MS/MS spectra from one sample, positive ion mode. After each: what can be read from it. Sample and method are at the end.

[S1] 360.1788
103.0542 : 1.81; 105.0335 : 26.98 [C7H5O+]; 106.0371 : 1.22; 117.0697 : 3.15; 127.0539 : 9.85 [C10H7+]; 128.0625 : 2.81; 143.0487 : 10.25 [C10H7O+]; 144.0522 : 1.05; 145.0643 : 100.00 [C10H9O+]; 146.0677 : 8.08; 147.0259 : 2.54; 155.0598 : 21.81; 156.0636 : 1.45; 163.0747 : 76.42 [C10H11O2+]; 164.0782 : 6.35; 191.0154 : 31.96; 192.0188 : 3.10; 319.0769 : 11.46; 320.0813 : 2.01
Annotation: Likely formula C20H22O5 ([M+NH4]+, ion C20H26NO5+). Retention 10.0 min.

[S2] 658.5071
57.0707 : 27.98 [C4H9+]; 69.0704 : 3.65; 71.0860 : 24.37 [C5H11+]; 72.9196 : 2.43; 73.0648 : 2.41; 75.0266 : 3.09; 81.0701 : 3.86; 83.0859 : 2.63; 85.1013 : 4.67 [C6H13+]; 87.0445 : 6.94 [C4H7O2+]; 89.0600 : 100.00 [C4H9O2+]; 117.0909 : 3.76; 133.0854 : 41.28 [C6H13O3+]; 141.1707 : 2.95; 159.9756 : 2.74; 177.1121 : 6.08 [C8H17O4+]; 180.1442 : 2.75
Annotation: Tentatively C13-Alcohol-10-ethoxylate, CCCCCCCCCCCCCOCCOCCOCCOCCOCCOCCOCCOCCOCCOCCO or a related isomer (C33H68O11, [M+NH4]+). Class: Organooxygen compounds. Retention 10.0 min.
Ranked candidates for C33H68O11 [M+NH4]+: C13-Alcohol-10-ethoxylate, CCCCCCCCCCCCCOCCOCCOCCOCCOCCOCCOCCOCCOCCOCCO 0.38; CC(C)CCCCCCCCCCOCCOCCOCCOCCOCCOCCOCCOCCOCCOCCO 0.04; other 0.58

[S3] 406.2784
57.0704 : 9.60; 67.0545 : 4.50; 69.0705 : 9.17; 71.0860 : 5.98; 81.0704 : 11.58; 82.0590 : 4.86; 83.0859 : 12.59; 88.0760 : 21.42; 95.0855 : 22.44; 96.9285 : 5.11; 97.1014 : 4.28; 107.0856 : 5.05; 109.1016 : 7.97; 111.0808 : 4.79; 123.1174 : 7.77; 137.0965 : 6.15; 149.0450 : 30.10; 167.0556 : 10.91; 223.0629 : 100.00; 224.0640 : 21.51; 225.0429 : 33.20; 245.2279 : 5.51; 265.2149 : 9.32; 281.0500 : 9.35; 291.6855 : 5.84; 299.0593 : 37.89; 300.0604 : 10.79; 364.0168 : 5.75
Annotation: Reads as siloxane background ion. Retention 10.0 min.

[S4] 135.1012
55.0548 : 1.23; 57.0342 : 1.00; 59.0498 : 3.57; 69.0340 : 2.77; 73.0653 : 100.00 [C4H9O+ (loss of C2H6O2)]; 74.0688 : 3.27; 89.0600 : 22.27 [C4H9O2+ (loss of C2H6O)]; 117.0906 : 2.40
Annotation: Likely 2-(2-Ethoxyethoxy)ethanol, CCOCCOCCO (C6H14O3, [M+H]+). Class: Organooxygen compounds. Retention 10.0 min.
Ranked candidates for C6H14O3 [M+H]+: 2-(2-Ethoxyethoxy)ethanol, CCOCCOCCO 0.80; other 0.20

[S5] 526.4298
57.0705 : 23.44 [C4H9+]; 71.0861 : 13.20 [C5H11+]; 81.0703 : 4.93 [C6H9+]; 89.0600 : 100.00; 95.0857 : 6.74 [C7H11+]; 104.1070 : 6.24; 133.0854 : 53.27; 159.9386 : 5.15; 177.1122 : 9.41; 227.2009 : 6.13 [C14H27O2+]; 266.7167 : 5.59; 295.2953 : 6.10; 327.7820 : 5.63; 355.4321 : 7.63; 368.7851 : 5.88
Annotation: Tentatively CCCCCCCCCCCCCOCCOCCOCCOCCOCCOCCOCCO or a related isomer (C27H56O8, [M+NH4]+). Class: Organooxygen compounds. Retention 10.0 min.
Ranked candidates for C27H56O8 [M+NH4]+: CCCCCCCCCCCCCOCCOCCOCCOCCOCCOCCOCCO 0.67; CC(C)CCCCCCCCCCOCCOCCOCCOCCOCCOCCOCCO 0.04; other 0.29

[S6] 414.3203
57.0242 : 4.90; 57.0705 : 7.32 [C4H9+]; 66.0830 : 6.13; 71.0860 : 14.66 [C5H11+]; 88.1225 : 5.51; 89.0601 : 51.76; 119.0856 : 15.50 [C9H11+]; 121.0647 : 100.00 [C8H9O+]; 133.0860 : 12.70; 147.0795 : 7.45 [C10H11O+]; 151.0386 : 9.38 [C8H7O3+]; 165.0906 : 64.06 [C10H13O2+]; 190.7990 : 6.29; 229.1946 : 26.03; 271.1536 : 28.78 [C14H23O5+]
Annotation: Tentatively nonoxynol 4, CCCCCCCCCc1ccc(OCCOCCOCCOCCO)cc1 or a related isomer (C23H40O5, [M+NH4]+). Retention 10.0 min.
Ranked candidates for C23H40O5 [M+NH4]+: CCCCCCC(C)(C)c1ccc(OCCOCCOCCOCCO)cc1 0.30; nonoxynol 4, CCCCCCCCCc1ccc(OCCOCCOCCOCCO)cc1 0.19; other 0.51

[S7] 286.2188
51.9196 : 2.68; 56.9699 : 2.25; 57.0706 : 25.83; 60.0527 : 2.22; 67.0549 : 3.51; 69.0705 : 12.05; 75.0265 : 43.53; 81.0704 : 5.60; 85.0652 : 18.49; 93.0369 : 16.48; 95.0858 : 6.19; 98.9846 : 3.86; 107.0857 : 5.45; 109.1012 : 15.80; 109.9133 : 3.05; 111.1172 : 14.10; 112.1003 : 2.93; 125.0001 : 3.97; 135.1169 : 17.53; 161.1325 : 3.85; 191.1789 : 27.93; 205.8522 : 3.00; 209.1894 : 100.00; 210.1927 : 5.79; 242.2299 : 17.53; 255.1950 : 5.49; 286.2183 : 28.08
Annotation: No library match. Formula candidates: C16H32NOS+ (80% of fragment height). If right, neutral C16H31NOS, [M+H]+. If C16H32NOS+: main product ions: 209.1894 C14H25O+, 191.1789 C14H23+, 135.1169 C10H15+, 111.1172 C8H15+, 109.1012 C8H13+, 107.0857 C8H11+, 95.0858 C7H11+, 93.0369 C3H9OS+, 85.0652 C5H9O+, 81.0704 C6H9+, 75.0265 C3H7S+, 69.0705 C5H9+, 57.0706 C4H9+. Retention 10.0 min.

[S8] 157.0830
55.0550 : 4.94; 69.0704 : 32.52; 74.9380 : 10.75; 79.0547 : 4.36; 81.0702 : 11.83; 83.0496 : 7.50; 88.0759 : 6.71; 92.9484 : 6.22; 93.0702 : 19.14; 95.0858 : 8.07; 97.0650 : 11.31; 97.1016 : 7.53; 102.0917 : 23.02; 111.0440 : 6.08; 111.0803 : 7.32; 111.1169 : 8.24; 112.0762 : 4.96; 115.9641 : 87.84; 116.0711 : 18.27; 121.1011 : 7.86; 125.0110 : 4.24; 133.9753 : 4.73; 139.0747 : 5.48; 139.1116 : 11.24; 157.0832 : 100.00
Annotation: Tentative composition C6H14NaO3+. Another ion of the same compound would help confirm this. Some main peaks are unassigned, so the spectrum may be mixed. Retention 10.0 min.

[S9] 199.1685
54.9120 : 1.85; 55.0549 : 3.81; 55.9352 : 1.73; 67.0547 : 3.82; 69.0704 : 100.00 [C5H9+]; 72.0449 : 4.41; 74.0969 : 51.71; 81.0703 : 3.18; 83.0859 : 5.48 [C6H11+]; 93.0702 : 2.88; 95.0853 : 2.77; 96.9613 : 5.56; 100.0760 : 12.05; 107.0855 : 4.48 [C8H11+ (loss of C4H12O2)]; 111.0809 : 3.32; 111.1169 : 46.61 [C8H15+ (loss of C4H8O2)]; 114.9717 : 5.08; 115.9640 : 3.19; 117.9594 : 5.75; 118.9783 : 2.39; 121.1008 : 2.14; 128.9512 : 4.39; 135.9451 : 4.91; 158.1541 : 6.18; 158.9607 : 2.63; 163.1480 : 3.81; 181.1575 : 3.80
Annotation: Likely formula C12H22O2 ([M+H]+, ion C12H23O2+). Retention 10.0 min.

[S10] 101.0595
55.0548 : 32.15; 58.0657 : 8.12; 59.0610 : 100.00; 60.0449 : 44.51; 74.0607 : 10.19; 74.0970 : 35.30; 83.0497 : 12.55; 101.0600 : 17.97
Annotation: Composition C5H9O2+; not identified further. Some main peaks are unassigned, so the spectrum may be mixed. Retention 10.0 min.

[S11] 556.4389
57.0706 : 22.42 [C4H9+]; 59.9531 : 1.33; 65.9685 : 1.32; 69.0705 : 2.12; 71.0861 : 14.92 [C5H11+]; 73.0655 : 2.87; 85.1016 : 10.27 [C6H13+]; 87.0444 : 6.29 [C4H7O2+]; 89.0600 : 100.00 [C4H9O2+]; 90.0634 : 2.20; 91.0545 : 1.97; 93.0705 : 2.33; 117.0914 : 6.33 [C6H13O2+]; 133.0856 : 41.48 [C6H13O3+]; 177.1125 : 7.39 [C8H17O4+]; 182.9648 : 1.58; 239.0244 : 2.33; 239.0891 : 2.12
Annotation: Likely Octaethylene glycol monododecyl ether, CCCCCCCCCCCCOCCOCCOCCOCCOCCOCCOCCOCCO or a close isomer (C28H58O9, [M+NH4]+). Class: Organooxygen compounds. Retention 10.0 min.
Ranked candidates for C28H58O9 [M+NH4]+: Octaethylene glycol monododecyl ether, CCCCCCCCCCCCOCCOCCOCCOCCOCCOCCOCCOCCO 0.74; other 0.26

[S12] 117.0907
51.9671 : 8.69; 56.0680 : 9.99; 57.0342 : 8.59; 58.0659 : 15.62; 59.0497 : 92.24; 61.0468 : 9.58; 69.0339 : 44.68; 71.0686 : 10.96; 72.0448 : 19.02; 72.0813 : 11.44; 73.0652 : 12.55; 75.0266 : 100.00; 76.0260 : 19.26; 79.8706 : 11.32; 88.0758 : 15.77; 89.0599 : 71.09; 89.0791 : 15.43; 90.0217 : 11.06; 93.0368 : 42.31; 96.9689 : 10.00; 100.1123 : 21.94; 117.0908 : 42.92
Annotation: Tentative composition C6H13O2+. May be an in-source fragment. Some main peaks are unassigned, so the spectrum may be mixed. Retention 10.1 min.

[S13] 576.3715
63.0321 : 6.35; 97.1013 : 12.34 [C7H13+]; 113.9390 : 8.88; 124.9410 : 6.34; 125.0958 : 39.04 [C8H13O+]; 137.9275 : 6.43; 149.0234 : 12.72 [C8H5O3+]; 171.1011 : 40.58 [C9H15O3+]; 189.1121 : 16.77 [C9H17O4+]; 202.7983 : 8.36; 227.1276 : 100.00 [C12H19O4+]; 245.1389 : 9.75 [C12H21O5+]; 299.1110 : 9.87 [C14H19O7+]; 371.2406 : 33.57 [C20H35O6+]; 397.2229 : 13.48; 415.2332 : 8.81 [C21H35O8+]; 455.7600 : 10.02
Annotation: Tentative composition C29H54NO10+. Retention 10.1 min.

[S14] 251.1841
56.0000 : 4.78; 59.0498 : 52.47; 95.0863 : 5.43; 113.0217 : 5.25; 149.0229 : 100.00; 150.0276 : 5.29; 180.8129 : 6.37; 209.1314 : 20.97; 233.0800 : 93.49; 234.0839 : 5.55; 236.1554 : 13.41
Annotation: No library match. Formula: undetermined. By mass alone: 95.0863 C7H11+, 59.0498 C3H7O+. Retention 10.1 min.

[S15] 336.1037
103.0544 : 1.93; 117.0698 : 2.00; 127.0540 : 11.88 [C10H7+]; 128.0625 : 3.08; 143.0486 : 3.10; 145.0643 : 100.00 [C10H9O+]; 146.0677 : 6.12; 147.0258 : 6.54 [C9H7S+]; 155.0598 : 29.88; 156.0634 : 2.20; 191.0155 : 65.58 [C10H7O2S+]; 192.0188 : 4.59; 319.0773 : 56.15 [C20H15O2S+ (loss of NH3)]; 320.0809 : 8.47
Annotation: Tentative composition C20H18NO2S+. Retention 10.1 min.
Ranked candidates for C20H14O2S [M+NH4]+: 1-naphthalen-1-ylsulfonylnaphthalene, O=S(=O)(c1cccc2ccccc12)c1cccc2ccccc12 0.21; 2-naphthalen-2-ylsulfonylnaphthalene, O=S(=O)(c1ccc2ccccc2c1)c1ccc2ccccc2c1 0.11; 2-naphthalen-1-ylsulfonylnaphthalene, O=S(=O)(c1ccc2ccccc2c1)c1cccc2ccccc12 0.06; other 0.62

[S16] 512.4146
55.0546 : 1.60; 57.0705 : 20.19 [C4H9+]; 59.0496 : 1.84; 69.0705 : 2.92; 71.0859 : 13.38 [C5H11+]; 73.0651 : 1.64; 85.1014 : 10.12 [C6H13+]; 87.0444 : 2.11; 89.0599 : 100.00 [C4H9O2+]; 89.8946 : 1.69; 93.9274 : 1.70; 117.0912 : 3.02; 125.8410 : 1.85; 133.0858 : 31.40 [C6H13O3+]; 177.1126 : 3.49; 187.9190 : 2.02; 256.2636 : 3.52; 265.8470 : 2.44; 284.9530 : 2.04; 291.8222 : 2.10; 393.1414 : 2.34; 422.6808 : 2.39; 456.4966 : 2.31
Annotation: Tentatively Dodecylheptaglycol, CCCCCCCCCCCCOCCOCCOCCOCCOCCOCCOCCO or a related isomer (C26H54O8, [M+NH4]+). Class: Organooxygen compounds. Retention 10.1 min.
Ranked candidates for C26H54O8 [M+NH4]+: Dodecylheptaglycol, CCCCCCCCCCCCOCCOCCOCCOCCOCCOCCOCCO 0.52; other 0.48

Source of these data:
The study covers: Bacteria, Fungi
Acquired on: Q Exactive Plus
Sample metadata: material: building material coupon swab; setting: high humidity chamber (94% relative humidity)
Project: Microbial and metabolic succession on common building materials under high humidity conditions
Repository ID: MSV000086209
